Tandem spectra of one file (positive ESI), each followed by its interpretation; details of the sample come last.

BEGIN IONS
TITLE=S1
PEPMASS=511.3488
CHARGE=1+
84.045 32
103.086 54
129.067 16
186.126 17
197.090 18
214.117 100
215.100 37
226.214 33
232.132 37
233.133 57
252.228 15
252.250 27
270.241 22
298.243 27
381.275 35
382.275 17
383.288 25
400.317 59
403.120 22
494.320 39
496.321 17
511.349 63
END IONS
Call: Best ion formula, uncertain: C26H47N4O6+. RT 423 s.
Peaks:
- 511.349 C26H47N4O6+ (precursor)
- 494.320 C26H44N3O6+ (loss of NH3)
- 400.317 C21H42N3O4+ (loss of C5H5NO2)
- 382.275 C25H36NO2+ (loss of CH11N3O4)
- 381.275 C21H37N2O4+ (loss of C5H10N2O2)
- 233.133 C18H17+
- 232.132 C14H18NO2+
- 214.117 C9H16N3O3+
- 103.086 C4H11N2O+
- 84.045 C4H6NO+

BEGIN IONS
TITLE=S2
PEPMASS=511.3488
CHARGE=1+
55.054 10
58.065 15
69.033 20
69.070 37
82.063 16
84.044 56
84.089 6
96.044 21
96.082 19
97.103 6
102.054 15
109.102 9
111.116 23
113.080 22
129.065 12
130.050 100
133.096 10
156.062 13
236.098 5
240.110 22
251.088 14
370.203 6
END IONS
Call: Best ion formula, uncertain: C26H47N4O6+. RT 423 s.
Peaks:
- 251.088 C11H13N3O4+•
- 240.110 C11H16N2O4+•
- 133.096 C5H13N2O2+
- 130.050 C5H8NO3+
- 129.065 C5H9N2O2+
- 111.116 C8H15+
- 109.102 C8H13+
- 102.054 C4H8NO2+
- 96.082 C6H10N+
- 96.044 C5H6NO+
- 84.044 C4H6NO+
- 69.070 C5H9+
- 69.033 C4H5O+
- 58.065 C3H8N+
- 55.054 C4H7+
Candidates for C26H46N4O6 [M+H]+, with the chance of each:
- 0.11 CCCCCCC=CCCCCCCCC(=O)NC(CCC(N)=O)C(=O)NC(CCC(N)=O)C(=O)O (in silico)
- 0.89 none of these

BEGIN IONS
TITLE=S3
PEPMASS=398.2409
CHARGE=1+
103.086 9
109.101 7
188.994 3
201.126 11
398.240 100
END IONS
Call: Tentatively CC(C)(C)C(=O)Nc1cc(NC(=O)C(C)(C)C)cc(NC(=O)C(C)(C)C)c1 (C21H33N3O3, [M+Na]+). Another ion of the same compound would help confirm this. RT 424 s.
Peaks:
- 398.240 C21H33N3NaO3+ (precursor)
- 109.101 C8H13+
- 103.086 C4H11N2O+

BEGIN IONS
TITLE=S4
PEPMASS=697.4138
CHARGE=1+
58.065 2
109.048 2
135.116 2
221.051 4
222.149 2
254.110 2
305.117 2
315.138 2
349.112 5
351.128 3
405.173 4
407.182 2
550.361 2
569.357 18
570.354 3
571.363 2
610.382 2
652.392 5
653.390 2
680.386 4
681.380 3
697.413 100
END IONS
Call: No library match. Tentative formulas, best first: C36H58N4NaO8+ (100% of fragment height). Precursor loses NH3 to 680.386, CH3NO to 652.392. Fragments with one fitting formula: 135.116 C10H15+, 58.065 C3H8N+. RT 424 s.

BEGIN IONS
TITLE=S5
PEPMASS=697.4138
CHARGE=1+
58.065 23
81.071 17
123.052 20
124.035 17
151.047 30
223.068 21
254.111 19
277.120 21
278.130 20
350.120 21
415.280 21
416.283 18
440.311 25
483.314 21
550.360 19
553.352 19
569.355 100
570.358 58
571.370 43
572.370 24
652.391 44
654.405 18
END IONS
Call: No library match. No formula scored well. Precursor loses CH3NO to 652.391. Fragments with one fitting formula: 81.071 C6H9+, 58.065 C3H8N+. RT 424 s.

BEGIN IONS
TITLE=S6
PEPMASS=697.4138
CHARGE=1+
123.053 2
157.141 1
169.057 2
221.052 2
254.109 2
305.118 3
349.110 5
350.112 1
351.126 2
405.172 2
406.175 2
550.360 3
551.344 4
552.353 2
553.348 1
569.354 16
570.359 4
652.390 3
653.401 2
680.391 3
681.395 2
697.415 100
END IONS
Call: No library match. Tentative formulas, best first: C36H58N4NaO8+ (100% of fragment height); C38H57N4O8+ (94% of fragment height). Precursor loses CH3NO to 652.390. RT 425 s.

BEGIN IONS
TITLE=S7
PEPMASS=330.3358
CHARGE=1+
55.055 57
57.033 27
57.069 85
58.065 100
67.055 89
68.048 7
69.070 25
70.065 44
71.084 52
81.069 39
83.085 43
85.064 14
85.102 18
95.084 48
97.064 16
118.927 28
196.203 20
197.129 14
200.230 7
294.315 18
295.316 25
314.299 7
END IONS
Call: Best ion formula, uncertain: C20H44NO2+. RT 426 s.
Peaks:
- 294.315 C20H40N+ (loss of 2 H2O)
- 97.064 C6H9O+
- 85.102 C6H13+
- 85.064 C5H9O+
- 83.085 C6H11+
- 81.069 C6H9+
- 71.084 C5H11+
- 69.070 C5H9+
- 67.055 C5H7+
- 57.069 C4H9+
- 57.033 C3H5O+
- 55.055 C4H7+

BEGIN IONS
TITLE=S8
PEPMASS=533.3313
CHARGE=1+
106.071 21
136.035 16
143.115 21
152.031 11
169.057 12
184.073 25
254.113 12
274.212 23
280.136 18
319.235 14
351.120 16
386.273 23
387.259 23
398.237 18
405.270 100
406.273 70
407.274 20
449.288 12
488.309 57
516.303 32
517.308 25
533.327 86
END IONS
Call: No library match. No formula scored well. Precursor loses NH3 to 516.303, CH3NO to 488.309. RT 426 s.

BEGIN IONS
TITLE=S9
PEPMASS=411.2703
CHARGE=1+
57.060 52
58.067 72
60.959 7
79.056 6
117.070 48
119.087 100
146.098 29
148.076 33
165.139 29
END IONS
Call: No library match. No formula scored well. Fragments with one fitting formula: 165.139 C10H17N2+, 117.070 C9H9+. RT 426 s.

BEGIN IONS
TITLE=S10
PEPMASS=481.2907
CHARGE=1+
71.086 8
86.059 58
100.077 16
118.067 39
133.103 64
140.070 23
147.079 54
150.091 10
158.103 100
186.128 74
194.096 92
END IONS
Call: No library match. No formula scored well. Fragments with one fitting formula: 86.059 C4H8NO+, 71.086 C5H11+. RT 428 s.

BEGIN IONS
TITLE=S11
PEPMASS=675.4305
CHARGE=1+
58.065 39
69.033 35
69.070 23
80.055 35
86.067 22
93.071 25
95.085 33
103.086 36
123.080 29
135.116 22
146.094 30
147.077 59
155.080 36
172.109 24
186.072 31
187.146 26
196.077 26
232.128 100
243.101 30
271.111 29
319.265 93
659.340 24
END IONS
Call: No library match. No formula scored well. Fragments with one fitting formula: 103.086 C4H11N2O+, 95.085 C7H11+, 93.071 C7H9+, 69.070 C5H9+, 58.065 C3H8N+. RT 428 s.

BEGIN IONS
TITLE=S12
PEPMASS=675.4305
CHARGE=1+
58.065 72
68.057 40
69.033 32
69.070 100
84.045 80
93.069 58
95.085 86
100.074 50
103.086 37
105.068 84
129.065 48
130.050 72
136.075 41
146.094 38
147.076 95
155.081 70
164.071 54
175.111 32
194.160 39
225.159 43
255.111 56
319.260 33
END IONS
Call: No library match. No formula scored well. Fragments with one fitting formula: 147.076 C5H11N2O3+, 130.050 C5H8NO3+, 129.065 C5H9N2O2+, 103.086 C4H11N2O+, 95.085 C7H11+, 84.045 C4H6NO+, 69.070 C5H9+, 58.065 C3H8N+. RT 428 s.

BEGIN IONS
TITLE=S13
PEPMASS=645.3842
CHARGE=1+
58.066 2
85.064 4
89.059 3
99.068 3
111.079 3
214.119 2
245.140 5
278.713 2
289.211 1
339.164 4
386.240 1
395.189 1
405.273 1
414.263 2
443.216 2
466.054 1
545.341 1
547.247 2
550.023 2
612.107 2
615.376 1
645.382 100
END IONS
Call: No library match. No formula scored well. Precursor loses CH2O to 615.376. Fragments with one fitting formula: 58.066 C3H8N+. RT 429 s.

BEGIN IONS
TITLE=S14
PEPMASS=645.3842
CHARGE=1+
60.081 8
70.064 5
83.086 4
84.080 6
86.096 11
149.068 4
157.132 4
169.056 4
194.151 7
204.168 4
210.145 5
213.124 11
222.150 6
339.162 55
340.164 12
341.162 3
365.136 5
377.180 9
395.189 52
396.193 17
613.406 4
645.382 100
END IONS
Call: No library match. No formula scored well. Fragments with one fitting formula: 86.096 C5H12N+, 84.080 C5H10N+, 83.086 C6H11+, 70.064 C4H8N+, 60.081 C3H10N+. RT 429 s.

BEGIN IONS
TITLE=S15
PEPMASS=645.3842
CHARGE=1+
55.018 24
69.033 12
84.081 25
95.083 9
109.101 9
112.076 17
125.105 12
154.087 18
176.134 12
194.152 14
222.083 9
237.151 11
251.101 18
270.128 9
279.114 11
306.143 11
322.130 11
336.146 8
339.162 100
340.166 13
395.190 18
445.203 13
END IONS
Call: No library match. No formula scored well. Fragments with one fitting formula: 112.076 C6H10NO+, 109.101 C8H13+, 84.081 C5H10N+, 55.018 C3H3O+. RT 429 s.

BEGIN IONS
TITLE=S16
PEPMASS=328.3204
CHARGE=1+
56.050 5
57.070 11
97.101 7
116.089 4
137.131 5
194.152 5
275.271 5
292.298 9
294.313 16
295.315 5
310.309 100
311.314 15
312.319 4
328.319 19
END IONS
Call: Likely formula C20H41NO2 ([M+H]+, ion C20H42NO2+). RT 429 s.
Peaks:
- 328.319 C20H42NO2+ (precursor)
- 310.309 C20H40NO+ (loss of H2O)
- 292.298 C20H38N+ (loss of 2 H2O)
- 275.271 C20H35+ (loss of 2 H2O + NH3)
- 97.101 C7H13+
- 57.070 C4H9+
- 56.050 C3H6N+

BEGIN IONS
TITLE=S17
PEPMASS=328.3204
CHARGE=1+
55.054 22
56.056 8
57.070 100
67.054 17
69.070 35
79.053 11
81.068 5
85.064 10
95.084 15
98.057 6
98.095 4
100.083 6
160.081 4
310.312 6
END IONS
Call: Likely formula C20H38O2 ([M+NH4]+, ion C20H42NO2+). RT 429 s.
Peaks:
- 310.312 C20H40NO+ (loss of H2O)
- 85.064 C5H9O+
- 69.070 C5H9+
- 67.054 C5H7+
- 57.070 C4H9+
- 55.054 C4H7+

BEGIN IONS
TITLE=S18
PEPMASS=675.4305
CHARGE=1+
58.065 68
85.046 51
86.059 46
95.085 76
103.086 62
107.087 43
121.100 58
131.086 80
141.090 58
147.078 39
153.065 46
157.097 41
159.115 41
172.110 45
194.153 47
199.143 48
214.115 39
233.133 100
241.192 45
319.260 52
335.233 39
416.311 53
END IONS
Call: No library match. No formula scored well. Fragments with one fitting formula: 131.086 C10H11+, 103.086 C4H11N2O+, 95.085 C7H11+, 86.059 C4H8NO+, 58.065 C3H8N+. RT 430 s.

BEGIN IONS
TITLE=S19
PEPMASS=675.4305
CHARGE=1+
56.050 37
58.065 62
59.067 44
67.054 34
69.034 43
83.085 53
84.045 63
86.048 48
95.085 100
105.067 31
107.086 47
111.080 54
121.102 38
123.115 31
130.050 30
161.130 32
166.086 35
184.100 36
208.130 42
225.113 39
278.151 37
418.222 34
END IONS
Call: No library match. No formula scored well. Fragments with one fitting formula: 130.050 C5H8NO3+, 107.086 C8H11+, 95.085 C7H11+, 84.045 C4H6NO+, 83.085 C6H11+, 69.034 C4H5O+, 67.054 C5H7+, 58.065 C3H8N+, 56.050 C3H6N+. RT 430 s.

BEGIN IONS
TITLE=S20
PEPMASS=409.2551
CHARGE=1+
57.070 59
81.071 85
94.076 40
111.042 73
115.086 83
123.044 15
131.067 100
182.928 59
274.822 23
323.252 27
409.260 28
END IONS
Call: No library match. No formula scored well. Fragments with one fitting formula: 123.044 C7H7O2+, 115.086 C5H11N2O+, 81.071 C6H9+, 57.070 C4H9+. RT 430 s.

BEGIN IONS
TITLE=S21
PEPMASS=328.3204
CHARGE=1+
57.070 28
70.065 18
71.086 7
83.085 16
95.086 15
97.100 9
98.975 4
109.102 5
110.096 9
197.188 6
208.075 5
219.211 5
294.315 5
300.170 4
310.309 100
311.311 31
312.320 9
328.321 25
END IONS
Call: Likely formula C20H41NO2 ([M+H]+, ion C20H42NO2+). RT 431 s.
Peaks:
- 328.321 C20H42NO2+ (precursor)
- 310.309 C20H40NO+ (loss of H2O)
- 197.188 C13H25O+ (loss of C7H17NO)
- 110.096 C7H12N+
- 109.102 C8H13+
- 95.086 C7H11+
- 83.085 C6H11+
- 71.086 C5H11+
- 70.065 C4H8N+
- 57.070 C4H9+

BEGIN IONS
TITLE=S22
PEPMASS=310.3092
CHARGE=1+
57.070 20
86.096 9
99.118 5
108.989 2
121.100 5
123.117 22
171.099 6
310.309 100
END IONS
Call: Best ion formula, uncertain: C20H40NO+. RT 431 s.
Peaks:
- 310.309 C20H40NO+ (precursor)
- 123.117 C9H15+ (loss of C11H25NO)
- 121.100 C9H13+ (loss of C11H27NO)
- 86.096 C5H12N+
- 57.070 C4H9+

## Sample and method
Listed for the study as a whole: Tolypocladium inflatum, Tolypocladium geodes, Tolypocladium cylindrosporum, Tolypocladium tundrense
Instrument: 6545 Q-TOF LC/MS
Study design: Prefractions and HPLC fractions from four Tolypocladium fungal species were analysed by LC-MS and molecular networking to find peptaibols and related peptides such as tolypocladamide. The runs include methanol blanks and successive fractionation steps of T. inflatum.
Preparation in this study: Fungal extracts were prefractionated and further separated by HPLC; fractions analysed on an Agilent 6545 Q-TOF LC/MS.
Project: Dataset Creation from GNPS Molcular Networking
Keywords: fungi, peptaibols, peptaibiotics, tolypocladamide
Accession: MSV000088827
